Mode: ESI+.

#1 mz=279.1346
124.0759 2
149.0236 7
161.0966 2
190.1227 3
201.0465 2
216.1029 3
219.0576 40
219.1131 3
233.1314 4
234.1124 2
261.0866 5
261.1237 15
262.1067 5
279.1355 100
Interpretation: Composition C14H19N2O4+; not identified further. This scan alone may not settle the call. tR 2.4 min.

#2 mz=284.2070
89.0599 73 "C4H9O2+ (loss of C8H21NO4)"
133.0861 63 "C6H13O3+ (loss of C6H17NO3)"
151.0967 6 "C6H15O4+ (loss of C6H15NO2)"
177.1125 10
195.1230 5 "C8H19O5+ (loss of C4H11NO)"
239.1494 100 "C10H23O6+ (loss of C2H7N)"
Interpretation: Tentatively 3,6,9,12,15-Pentaoxaheptadecan-1-ol, CCOCCOCCOCCOCCOCCO (C12H26O6, [M+NH4]+). Class: Organooxygen compounds. tR 2.4 min.
Ranked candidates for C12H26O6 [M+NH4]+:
  3,6,9,12,15-Pentaoxaheptadecan-1-ol, CCOCCOCCOCCOCCOCCO (55%)
  none of these (45%)

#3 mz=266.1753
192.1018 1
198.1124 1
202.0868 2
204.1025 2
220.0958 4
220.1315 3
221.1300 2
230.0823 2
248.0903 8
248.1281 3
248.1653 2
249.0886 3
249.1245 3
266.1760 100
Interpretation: Composition C15H24NO3+; not identified further. tR 2.5 min.

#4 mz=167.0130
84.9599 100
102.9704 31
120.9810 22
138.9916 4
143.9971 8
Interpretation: Reads as inorganic or metal-containing ion. tR 2.5 min.

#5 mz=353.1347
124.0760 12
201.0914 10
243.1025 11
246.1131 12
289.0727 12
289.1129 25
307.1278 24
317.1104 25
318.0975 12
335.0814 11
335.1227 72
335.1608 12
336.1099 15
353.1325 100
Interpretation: Mass differences fit H2O + NH3 to 318.0975. Low-mass fragments fit 124.0760 C7H10NO+. tR 2.6 min.

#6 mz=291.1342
136.0760 2 "C8H10NO+ (loss of C7H9NO3)"
200.1078 2 "C13H14NO+ (loss of C2H5NO3)"
226.1102 2 "C14H14N2O+•"
228.1032 4
240.1263 2
245.1285 4 "C14H17N2O2+ (loss of CH2O2)"
246.1125 4 "C14H16NO3+ (loss of CH3NO)"
247.1449 3 "C14H19N2O2+ (loss of CO2)"
255.1499 5
273.0864 4
273.1237 10 "C15H17N2O3+ (loss of H2O)"
273.1598 7
274.1077 3 "C15H16NO4+ (loss of NH3)"
291.1350 100 "C15H19N2O4+ (precursor)"
Interpretation: Composition C15H19N2O4+; not identified further. This scan alone may not settle the call. tR 2.6 min.

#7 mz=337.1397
143.0859 6 "C11H11+ (loss of C5H10N2O6)"
159.0813 5 "C11H11O+ (loss of C5H10N2O5)"
201.0912 6 "C13H13O2+ (loss of C3H8N2O4)"
217.0868 6 "C13H13O3+ (loss of C3H8N2O3)"
273.1185 6
277.1178 6 "C14H17N2O4+ (loss of C2H4O2)"
291.0911 5
291.1324 15
301.1149 6
319.0889 9
319.1284 38 "C16H19N2O5+ (loss of H2O)"
319.1653 9
320.1164 9
337.1394 100 "C16H21N2O6+ (precursor)"
Interpretation: Ion formula probably C16H21N2O6+. tR 2.6 min.

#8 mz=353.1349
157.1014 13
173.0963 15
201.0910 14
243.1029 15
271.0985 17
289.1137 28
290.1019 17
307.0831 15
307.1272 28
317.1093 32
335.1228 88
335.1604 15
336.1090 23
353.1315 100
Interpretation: Mass differences fit NH3 to 336.1090. Low-mass fragments fit 157.1014 C12H13+. tR 2.7 min.

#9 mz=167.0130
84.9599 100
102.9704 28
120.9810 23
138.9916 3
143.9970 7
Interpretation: Reads as inorganic or metal-containing ion. tR 2.7 min.

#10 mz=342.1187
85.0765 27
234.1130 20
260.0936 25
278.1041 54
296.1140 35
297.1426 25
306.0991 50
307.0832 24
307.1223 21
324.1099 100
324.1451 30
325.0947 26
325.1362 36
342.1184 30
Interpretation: Ion formula probably C15H20NO8+. This ion alone may not settle the call. tR 2.7 min.

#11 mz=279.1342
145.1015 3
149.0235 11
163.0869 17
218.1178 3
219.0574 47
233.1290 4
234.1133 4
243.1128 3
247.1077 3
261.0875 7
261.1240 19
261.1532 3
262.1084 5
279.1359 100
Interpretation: Composition C14H19N2O4+; not identified further. This scan alone may not settle the call. tR 2.7 min.

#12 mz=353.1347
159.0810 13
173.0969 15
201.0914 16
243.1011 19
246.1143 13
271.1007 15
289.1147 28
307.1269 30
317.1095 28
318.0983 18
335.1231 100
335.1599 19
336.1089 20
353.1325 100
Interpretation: Mass differences fit NH3 to 336.1089, H2O + NH3 to 318.0983. tR 2.8 min.

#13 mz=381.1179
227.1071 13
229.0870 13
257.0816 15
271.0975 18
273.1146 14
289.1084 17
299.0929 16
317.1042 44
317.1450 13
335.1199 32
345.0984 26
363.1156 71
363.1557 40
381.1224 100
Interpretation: No confident match or formula. tR 2.8 min.

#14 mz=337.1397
159.0808 7 "C11H11O+ (loss of C5H10N2O5)"
273.1140 8
274.1084 7 "C15H16NO4+ (loss of CH5NO2)"
277.1190 7 "C14H17N2O4+ (loss of C2H4O2)"
291.0944 6
291.1335 16 "C15H19N2O4+ (loss of CH2O2)"
292.1183 6 "C15H18NO5+ (loss of CH3NO)"
301.1146 8
309.1458 6 "C15H21N2O5+ (loss of CO)"
319.0882 11
319.1287 35 "C16H19N2O5+ (loss of H2O)"
319.1656 7
320.1111 11
337.1397 100 "C16H21N2O6+ (precursor)"
Interpretation: Ion formula probably C16H21N2O6+. tR 2.8 min.

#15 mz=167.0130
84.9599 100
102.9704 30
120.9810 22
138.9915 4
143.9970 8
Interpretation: Reads as inorganic or metal-containing ion. tR 2.8 min.

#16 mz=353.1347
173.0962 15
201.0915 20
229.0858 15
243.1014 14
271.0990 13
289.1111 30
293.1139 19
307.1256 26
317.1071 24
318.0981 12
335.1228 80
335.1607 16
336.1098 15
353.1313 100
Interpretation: Mass differences fit H2O + NH3 to 318.0981, C2H4O2 to 293.1139. tR 2.9 min.

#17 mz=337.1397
245.0811 7 "C14H13O4+ (loss of C2H8N2O2)"
273.0780 7
273.1161 11
274.1076 7 "C15H16NO4+ (loss of CH5NO2)"
277.1180 10 "C14H17N2O4+ (loss of C2H4O2)"
291.0907 8
291.1325 15
292.1158 7
301.1153 9
319.0872 9
319.1283 40 "C16H19N2O5+ (loss of H2O)"
319.1664 8
320.1114 10
337.1393 100 "C16H21N2O6+ (precursor)"
Interpretation: Ion formula probably C16H21N2O6+. tR 2.9 min.

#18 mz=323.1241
124.0760 13 "C7H10NO+ (loss of C8H9NO5)"
216.1025 12 "C13H14NO2+ (loss of C2H5NO4)"
217.0861 13 "C13H13O3+ (loss of C2H6N2O3)"
231.1031 17
234.1131 12 "C13H16NO3+ (loss of C2H3NO3)"
259.1031 16
260.0927 12 "C14H14NO4+ (loss of CH5NO2)"
261.1242 16 "C14H17N2O3+ (loss of CH2O3)"
263.1020 13
277.1163 32
287.0982 14
305.1124 68
305.1494 28
323.1230 100 "C15H19N2O6+ (precursor)"
Interpretation: Ion formula probably C15H19N2O6+. tR 2.9 min.

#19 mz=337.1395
124.0760 6 "C7H10NO+"
201.0913 7 "C13H13O2+ (loss of C3H8N2O4)"
227.1070 7 "C15H15O2+ (loss of CH6N2O4)"
273.1182 9
274.1081 7 "C15H16NO4+ (loss of CH5NO2)"
277.1192 8 "C14H17N2O4+ (loss of C2H4O2)"
291.0899 7
291.1311 15
301.1145 10
319.0888 7
319.1284 40 "C16H19N2O5+ (loss of H2O)"
319.1646 7
320.1151 9
337.1391 100 "C16H21N2O6+ (precursor)"
Interpretation: Ion formula probably C16H21N2O6+. tR 3.0 min.

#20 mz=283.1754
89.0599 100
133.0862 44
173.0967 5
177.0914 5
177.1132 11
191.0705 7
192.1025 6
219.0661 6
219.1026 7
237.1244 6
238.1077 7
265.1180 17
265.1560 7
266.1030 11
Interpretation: Low-mass fragments fit 133.0862 C6H13O3+, 89.0599 C4H9O2+. Often a marker: 133.0862 (polyethylene glycol unit), 89.0599 (polyethylene glycol unit); isomers are possible. Candidate ion formulas, none certain: C12H27O7+ 0.22. tR 3.0 min.

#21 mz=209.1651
84.9599 73
100.1122 33 "C6H14N+ (loss of C6H7NO)"
102.9706 28
107.0857 25 "C8H11+ (loss of C4H10N2O)"
123.0807 74 "C8H11O+ (loss of C4H10N2)"
135.0809 28 "C9H11O+ (loss of C3H10N2)"
143.9973 26
149.0966 24 "C10H13O+ (loss of C2H8N2)"
150.0916 29 "C9H12NO+ (loss of C3H9N)"
163.0758 30
164.1071 49 "C10H14NO+ (loss of C2H7N)"
191.1281 52
192.1019 31
209.1660 100 "C12H21N2O+ (precursor)"
Interpretation: Ion formula probably C12H21N2O+. tR 3.0 min.
Ranked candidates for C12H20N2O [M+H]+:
  Cc1oc(C)c2c1CCN(C)C2CCN (14%)
  none of these (86%)

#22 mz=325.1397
189.0920 12 "C12H13O2+ (loss of C3H8N2O4)"
201.0911 13 "C13H13O2+ (loss of C2H8N2O4)"
215.1069 13 "C14H15O2+ (loss of CH6N2O4)"
218.1174 11 "C13H16NO2+ (loss of C2H5NO4)"
243.1002 14
261.1109 20
262.1072 14 "C14H16NO4+ (loss of CH5NO2)"
265.1198 12
279.1347 23 "C14H19N2O4+ (loss of CH2O2)"
280.1188 14 "C14H18NO5+ (loss of CH3NO)"
289.1139 15
307.1276 56
308.1123 25
325.1393 100 "C15H21N2O6+ (precursor)"
Interpretation: Composition C15H21N2O6+; not identified further. tR 3.0 min.

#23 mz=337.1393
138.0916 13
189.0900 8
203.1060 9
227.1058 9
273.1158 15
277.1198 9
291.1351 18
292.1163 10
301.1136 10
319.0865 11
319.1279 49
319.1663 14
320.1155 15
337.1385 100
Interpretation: Ion formula probably C16H21N2O6+. tR 3.1 min.

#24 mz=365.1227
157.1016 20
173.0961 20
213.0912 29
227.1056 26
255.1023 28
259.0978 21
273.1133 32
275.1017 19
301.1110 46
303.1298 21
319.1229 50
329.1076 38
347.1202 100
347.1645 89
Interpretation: Low-mass fragments fit 157.1016 C12H13+. tR 3.1 min.

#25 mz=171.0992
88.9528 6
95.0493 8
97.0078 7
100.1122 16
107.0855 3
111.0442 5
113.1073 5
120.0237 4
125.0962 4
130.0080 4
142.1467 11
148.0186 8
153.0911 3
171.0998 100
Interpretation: Low-mass fragments fit 113.1073 C6H13N2+, 111.0442 C6H7O2+, 95.0493 C6H7O+. tR 3.2 min.

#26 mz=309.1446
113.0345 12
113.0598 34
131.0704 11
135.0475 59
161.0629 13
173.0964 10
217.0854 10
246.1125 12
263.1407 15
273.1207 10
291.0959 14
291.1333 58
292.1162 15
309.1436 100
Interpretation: Composition C15H21N2O5+; not identified further. This scan alone may not settle the call. tR 3.2 min.

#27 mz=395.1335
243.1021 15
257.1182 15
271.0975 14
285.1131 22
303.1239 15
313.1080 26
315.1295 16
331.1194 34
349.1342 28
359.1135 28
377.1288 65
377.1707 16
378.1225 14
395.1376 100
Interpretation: Mass differences fit 2 H2O to 359.1135. tR 3.3 min.

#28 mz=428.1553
259.0970 24 "C15H15O4+ (loss of C4H11NO6)"
301.1077 30 "C17H17O5+ (loss of C2H9NO5)"
319.1178 29 "C17H19O6+ (loss of C2H7NO4)"
329.1026 56 "C18H17O6+ (loss of CH9NO4)"
329.1398 33
347.1130 79 "C18H19O7+ (loss of CH7NO3)"
357.0974 25 "C19H17O7+ (loss of H9NO3)"
357.1350 26
365.1239 37 "C18H21O8+ (loss of CH5NO2)"
375.1051 69
375.1535 30 "C16H25NO9+•"
393.1165 100
411.1277 59
428.1548 42 "C19H26NO10+ (precursor)"
Interpretation: Composition C19H26NO10+; not identified further. tR 3.3 min.

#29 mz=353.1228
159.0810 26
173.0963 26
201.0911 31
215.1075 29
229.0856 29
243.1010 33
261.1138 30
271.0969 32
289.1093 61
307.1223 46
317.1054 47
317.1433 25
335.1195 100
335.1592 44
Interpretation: No annotation. tR 3.3 min.

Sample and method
Source given for the study: environmental samples
Acquired on: Q Exactive
Material: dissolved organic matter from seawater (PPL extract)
Extract: solid phase extraction (PPL), methanol
Method: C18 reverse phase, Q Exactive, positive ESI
Dataset: Lab ETNP 2017 and 2018
Keywords: DOM, marine metabolomes
